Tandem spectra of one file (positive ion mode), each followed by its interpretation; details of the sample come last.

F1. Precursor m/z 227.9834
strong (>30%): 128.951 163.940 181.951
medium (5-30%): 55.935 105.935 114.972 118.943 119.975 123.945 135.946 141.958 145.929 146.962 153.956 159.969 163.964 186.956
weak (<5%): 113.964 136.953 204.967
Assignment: Likely inorganic or metal-containing ion. Confidence 0.80. Retention time: 62.4 min.

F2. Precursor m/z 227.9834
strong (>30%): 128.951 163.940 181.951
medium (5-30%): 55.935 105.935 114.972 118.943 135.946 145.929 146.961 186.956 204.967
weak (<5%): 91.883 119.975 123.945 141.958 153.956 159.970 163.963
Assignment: Likely inorganic or metal-containing ion. Confidence 0.80. Retention time: 62.4 min.

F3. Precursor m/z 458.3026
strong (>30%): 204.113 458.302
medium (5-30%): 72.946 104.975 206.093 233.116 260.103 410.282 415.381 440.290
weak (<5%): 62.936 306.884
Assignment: Candidate ion formulas, none certain: C26H40N3O4+ 0.56. Top candidate: [M+H]+ of C26H39N3O4. If C26H40N3O4+: peaks explained: 440.290 C26H38N3O3+, 410.282 C25H36N3O2+, 260.103 C13H14N3O3+, 206.093 C10H12N3O2+, 204.113 C11H14N3O+. Retention time: 62.4 min.

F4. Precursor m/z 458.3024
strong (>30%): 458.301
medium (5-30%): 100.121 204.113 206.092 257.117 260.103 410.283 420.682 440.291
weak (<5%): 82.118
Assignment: Best ion formula, uncertain: C26H40N3O4+. This scan alone may not settle the call. Confidence 0.85. Retention time: 62.5 min.
Peak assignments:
- 204.113: C11H14N3O+
- 206.092: C10H12N3O2+
- 260.103: C13H14N3O3+
- 410.283: C25H36N3O2+
- 440.291: C26H38N3O3+
- 458.301: precursor

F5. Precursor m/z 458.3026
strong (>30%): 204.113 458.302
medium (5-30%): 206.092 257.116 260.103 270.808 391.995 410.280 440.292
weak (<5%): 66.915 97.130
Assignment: Precursor loses H2O to 440.292. Candidate ion formulas, none certain: C26H40N3O4+ 0.61. Top candidate: [M+H]+ of C26H39N3O4. If C26H40N3O4+: peaks explained: 440.292 C26H38N3O3+, 410.280 C25H36N3O2+, 260.103 C13H14N3O3+, 206.092 C10H12N3O2+, 204.113 C11H14N3O+. Retention time: 62.5 min.

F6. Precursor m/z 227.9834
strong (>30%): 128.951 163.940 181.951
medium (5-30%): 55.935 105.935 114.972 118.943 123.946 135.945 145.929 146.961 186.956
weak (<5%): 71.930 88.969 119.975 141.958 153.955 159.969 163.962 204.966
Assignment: Likely inorganic or metal-containing ion. Confidence 0.80. Retention time: 62.6 min.

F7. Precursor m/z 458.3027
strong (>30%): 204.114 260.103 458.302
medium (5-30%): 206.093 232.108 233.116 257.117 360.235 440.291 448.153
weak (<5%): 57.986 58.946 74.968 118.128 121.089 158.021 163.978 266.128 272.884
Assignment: Precursor loses H2O to 440.291. Candidate ion formulas, none certain: C26H40N3O4+ 0.43. Retention time: 62.4 min.

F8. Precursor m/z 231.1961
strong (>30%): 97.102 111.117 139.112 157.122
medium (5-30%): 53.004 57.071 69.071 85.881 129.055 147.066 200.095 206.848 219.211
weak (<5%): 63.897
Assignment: Best ion formula, uncertain: C13H27O3+. Another ion of the same compound would help confirm this. Confidence 0.73. Retention time: 62.4 min.
Peak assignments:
- 57.071: C4H9+
- 69.071: C5H9+
- 97.102: C7H13+
- 111.117: C8H15+
- 157.122: C9H17O2+

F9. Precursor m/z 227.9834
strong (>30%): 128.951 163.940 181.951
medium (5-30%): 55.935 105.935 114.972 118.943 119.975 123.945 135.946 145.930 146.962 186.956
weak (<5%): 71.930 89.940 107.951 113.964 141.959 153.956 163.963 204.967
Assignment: Likely inorganic or metal-containing ion. Confidence 0.80. Retention time: 62.4 min.

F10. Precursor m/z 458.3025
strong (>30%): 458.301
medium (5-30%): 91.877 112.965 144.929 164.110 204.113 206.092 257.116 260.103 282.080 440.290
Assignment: The ion is C26H40N3O4+. This scan alone may not settle the call. Confidence 0.92. Retention time: 62.5 min.
Peak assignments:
- 204.113: C11H14N3O+
- 206.092: C10H12N3O2+
- 260.103: C13H14N3O3+
- 440.290: C26H38N3O3+
- 458.301: precursor

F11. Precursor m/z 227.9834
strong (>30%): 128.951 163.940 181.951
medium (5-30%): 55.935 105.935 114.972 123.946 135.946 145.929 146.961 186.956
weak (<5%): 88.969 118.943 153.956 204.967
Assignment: Likely inorganic or metal-containing ion. Confidence 0.80. Retention time: 62.5 min.

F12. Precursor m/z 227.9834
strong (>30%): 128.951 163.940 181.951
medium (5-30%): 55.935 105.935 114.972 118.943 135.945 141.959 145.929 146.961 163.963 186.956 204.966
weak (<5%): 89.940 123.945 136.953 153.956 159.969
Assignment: Likely inorganic or metal-containing ion. Confidence 0.80. Retention time: 62.5 min.

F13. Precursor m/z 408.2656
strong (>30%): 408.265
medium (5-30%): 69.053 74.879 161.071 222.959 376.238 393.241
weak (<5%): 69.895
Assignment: C25H34N3O2+; most likely C25H33N3O2 as [M+H]+. No structure assigned. This scan alone may not settle the call. Confidence 0.76. Retention time: 62.4 min.
Peak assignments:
- 161.071: C9H9N2O+
- 376.238: C24H30N3O+
- 393.241: C24H31N3O2+•
- 408.265: precursor

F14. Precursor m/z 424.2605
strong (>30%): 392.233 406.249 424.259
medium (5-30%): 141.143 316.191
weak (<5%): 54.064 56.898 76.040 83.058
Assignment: [M+H]+ of C25H33N3O3; probably COC1=CC(c2ccc[nH]2)=NC1=Cc1ccc(CCCCCCCCCCC(=O)O)[nH]1 or a near isomer. Confidence 0.71. Retention time: 62.5 min.
Peak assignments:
- 76.040: C2H6NO2+
- 316.191: C19H26NO3+
- 392.233: C24H30N3O2+
- 406.249: C25H32N3O2+
- 424.259: precursor
Possible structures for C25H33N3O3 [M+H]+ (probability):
- COC1=CC(c2ccc[nH]2)=NC1=Cc1ccc(CCCCCCCCCCC(=O)O)[nH]1: 0.71
- something else: 0.29

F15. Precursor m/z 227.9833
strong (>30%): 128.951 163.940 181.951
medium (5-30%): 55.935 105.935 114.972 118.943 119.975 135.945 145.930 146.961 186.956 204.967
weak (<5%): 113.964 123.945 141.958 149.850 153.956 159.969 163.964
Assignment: Likely inorganic or metal-containing ion. Confidence 0.80. Retention time: 62.5 min.

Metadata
Sample origin: Streptomyces coelicolor
Mass spectrometer: Diones UltiMate 3000
Preparation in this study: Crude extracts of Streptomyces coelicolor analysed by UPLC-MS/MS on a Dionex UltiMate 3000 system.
Title: Streptomyces data August 2019
Keywords: Streptomyces
